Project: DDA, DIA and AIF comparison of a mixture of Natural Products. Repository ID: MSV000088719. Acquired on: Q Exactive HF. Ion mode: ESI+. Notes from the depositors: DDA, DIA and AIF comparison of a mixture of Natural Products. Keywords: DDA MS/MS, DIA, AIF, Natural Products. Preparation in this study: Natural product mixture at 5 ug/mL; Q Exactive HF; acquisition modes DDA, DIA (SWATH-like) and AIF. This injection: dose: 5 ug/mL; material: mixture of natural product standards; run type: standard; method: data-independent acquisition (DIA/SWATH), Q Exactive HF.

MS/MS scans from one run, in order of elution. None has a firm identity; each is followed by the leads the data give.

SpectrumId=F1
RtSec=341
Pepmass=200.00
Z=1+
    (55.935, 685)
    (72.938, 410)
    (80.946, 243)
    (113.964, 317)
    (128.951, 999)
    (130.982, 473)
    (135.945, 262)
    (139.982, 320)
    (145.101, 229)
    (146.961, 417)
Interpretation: Likely inorganic or metal-containing ion.

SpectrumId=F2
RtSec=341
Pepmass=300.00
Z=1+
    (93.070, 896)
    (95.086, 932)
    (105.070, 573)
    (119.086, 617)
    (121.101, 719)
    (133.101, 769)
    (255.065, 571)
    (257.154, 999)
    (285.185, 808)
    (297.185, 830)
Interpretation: Likely metal adduct ion. A better scan would help confirm this.

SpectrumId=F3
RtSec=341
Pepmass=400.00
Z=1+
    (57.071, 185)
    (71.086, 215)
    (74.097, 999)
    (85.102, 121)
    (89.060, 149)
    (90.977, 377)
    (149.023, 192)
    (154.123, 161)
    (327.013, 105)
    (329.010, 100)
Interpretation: Low-mass fragments fit 154.123 C9H16NO+, 89.060 C4H9O2+, 85.102 C6H13+, 74.097 C4H12N+, 71.086 C5H11+. Formula: undetermined. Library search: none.

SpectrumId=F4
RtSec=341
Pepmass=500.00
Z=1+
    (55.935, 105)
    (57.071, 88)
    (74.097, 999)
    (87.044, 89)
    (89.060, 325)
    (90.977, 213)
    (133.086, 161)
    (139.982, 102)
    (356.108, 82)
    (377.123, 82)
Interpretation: Low-mass fragments fit 133.086 C6H13O3+, 89.060 C4H9O2+, 87.044 C4H7O2+, 74.097 C4H12N+. Commonly read as 133.086 (polyethylene glycol unit), 89.060 (polyethylene glycol unit), though other structures fit. Formula: undetermined. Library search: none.

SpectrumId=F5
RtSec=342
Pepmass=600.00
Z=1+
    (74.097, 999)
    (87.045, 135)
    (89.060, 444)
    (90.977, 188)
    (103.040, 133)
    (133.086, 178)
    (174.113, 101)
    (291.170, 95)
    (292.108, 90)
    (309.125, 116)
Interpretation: Low-mass fragments fit 174.113 C8H16NO3+, 133.086 C6H13O3+, 103.040 C4H7O3+, 89.060 C4H9O2+, 87.045 C4H7O2+, 74.097 C4H12N+. Commonly read as 133.086 (polyethylene glycol unit), 89.060 (polyethylene glycol unit), though other structures fit. Formula: undetermined. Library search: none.

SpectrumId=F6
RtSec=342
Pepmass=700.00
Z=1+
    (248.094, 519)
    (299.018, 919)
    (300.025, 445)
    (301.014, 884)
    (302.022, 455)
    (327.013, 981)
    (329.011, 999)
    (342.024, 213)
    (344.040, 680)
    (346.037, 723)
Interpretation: Formula: undetermined. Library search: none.

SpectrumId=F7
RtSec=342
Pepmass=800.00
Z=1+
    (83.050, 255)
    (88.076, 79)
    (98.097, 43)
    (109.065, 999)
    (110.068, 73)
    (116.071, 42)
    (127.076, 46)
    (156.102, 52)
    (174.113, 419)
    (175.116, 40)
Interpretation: Low-mass fragments fit 174.113 C8H16NO3+, 156.102 C8H14NO2+, 109.065 C7H9O+, 88.076 C4H10NO+, 83.050 C5H7O+. Formula: undetermined. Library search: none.

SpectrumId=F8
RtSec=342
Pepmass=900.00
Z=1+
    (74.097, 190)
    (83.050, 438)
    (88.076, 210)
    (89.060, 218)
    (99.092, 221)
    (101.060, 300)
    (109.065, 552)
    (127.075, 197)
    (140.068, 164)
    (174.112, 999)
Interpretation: Low-mass fragments fit 127.075 C7H11O2+, 109.065 C7H9O+, 101.060 C5H9O2+, 99.092 C5H11N2+, 89.060 C4H9O2+, 88.076 C4H10NO+, 83.050 C5H7O+, 74.097 C4H12N+. Commonly read as 89.060 (polyethylene glycol unit), though other structures fit. Formula: undetermined. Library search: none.

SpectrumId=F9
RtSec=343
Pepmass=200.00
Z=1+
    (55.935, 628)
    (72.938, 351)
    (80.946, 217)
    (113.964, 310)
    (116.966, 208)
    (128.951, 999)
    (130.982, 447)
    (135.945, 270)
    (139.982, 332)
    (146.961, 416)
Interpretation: Likely inorganic or metal-containing ion.

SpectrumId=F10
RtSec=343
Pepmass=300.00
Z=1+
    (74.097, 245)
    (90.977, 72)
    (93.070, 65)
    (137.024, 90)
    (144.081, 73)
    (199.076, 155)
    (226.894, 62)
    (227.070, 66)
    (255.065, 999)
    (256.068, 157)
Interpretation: Likely metal adduct ion. A better scan would help confirm this.

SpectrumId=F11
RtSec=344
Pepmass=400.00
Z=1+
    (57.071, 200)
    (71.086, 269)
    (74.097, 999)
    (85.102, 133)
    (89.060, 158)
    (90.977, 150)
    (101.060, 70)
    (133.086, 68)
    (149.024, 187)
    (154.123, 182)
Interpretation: Low-mass fragments fit 154.123 C9H16NO+, 133.086 C6H13O3+, 101.060 C5H9O2+, 89.060 C4H9O2+, 85.102 C6H13+, 74.097 C4H12N+, 71.086 C5H11+. Commonly read as 89.060 (polyethylene glycol unit), though other structures fit. Formula: undetermined. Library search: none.

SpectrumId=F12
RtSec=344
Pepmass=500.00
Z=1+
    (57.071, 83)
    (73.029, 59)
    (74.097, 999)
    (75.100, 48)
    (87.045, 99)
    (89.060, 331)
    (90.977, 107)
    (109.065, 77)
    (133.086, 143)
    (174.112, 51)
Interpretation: Low-mass fragments fit 174.112 C8H16NO3+, 133.086 C6H13O3+, 109.065 C7H9O+, 89.060 C4H9O2+, 74.097 C4H12N+, 73.029 C3H5O2+, 57.071 C4H9+. Commonly read as 89.060 (polyethylene glycol unit), though other structures fit. Formula: undetermined. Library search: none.

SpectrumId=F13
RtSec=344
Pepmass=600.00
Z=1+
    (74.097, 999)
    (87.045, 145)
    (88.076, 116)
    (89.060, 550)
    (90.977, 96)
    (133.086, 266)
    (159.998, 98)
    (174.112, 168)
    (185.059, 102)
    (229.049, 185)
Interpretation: Low-mass fragments fit 133.086 C6H13O3+, 89.060 C4H9O2+, 88.076 C4H10NO+, 87.045 C4H7O2+, 74.097 C4H12N+. Commonly read as 133.086 (polyethylene glycol unit), 89.060 (polyethylene glycol unit), though other structures fit. Formula: undetermined. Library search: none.

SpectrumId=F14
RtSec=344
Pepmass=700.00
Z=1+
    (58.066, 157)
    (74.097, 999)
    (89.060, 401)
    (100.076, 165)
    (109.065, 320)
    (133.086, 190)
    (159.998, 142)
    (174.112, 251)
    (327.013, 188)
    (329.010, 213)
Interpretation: Low-mass fragments fit 133.086 C6H13O3+, 109.065 C7H9O+, 100.076 C5H10NO+, 89.060 C4H9O2+, 74.097 C4H12N+, 58.066 C3H8N+. Commonly read as 133.086 (polyethylene glycol unit), 89.060 (polyethylene glycol unit), though other structures fit. Formula: undetermined. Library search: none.

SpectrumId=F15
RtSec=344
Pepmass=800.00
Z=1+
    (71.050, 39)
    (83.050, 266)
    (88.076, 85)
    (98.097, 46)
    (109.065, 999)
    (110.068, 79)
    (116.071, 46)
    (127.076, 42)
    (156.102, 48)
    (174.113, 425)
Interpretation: Low-mass fragments fit 174.113 C8H16NO3+, 109.065 C7H9O+, 88.076 C4H10NO+, 83.050 C5H7O+. Formula: undetermined. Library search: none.
